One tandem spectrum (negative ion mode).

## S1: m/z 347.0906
small, 0-20%	138.056
large, 20-100%	59.014 [C2H3O2-] / 347.092 [precursor] / 147.066 [C6H11O4-] / 71.014 [C3H3O2-] / 101.025 [C4H5O3-] / 69.967 / 89.025 [C3H5O3-] / 85.030 [C4H5O2-] / 113.025 [C5H5O3-]
Interpretation: Ion formula probably C15H20ClO7-. Collision energy 27.5.

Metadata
Source given for the study: Amorpha fruticosa
Acquired on: Q Exactive
Title: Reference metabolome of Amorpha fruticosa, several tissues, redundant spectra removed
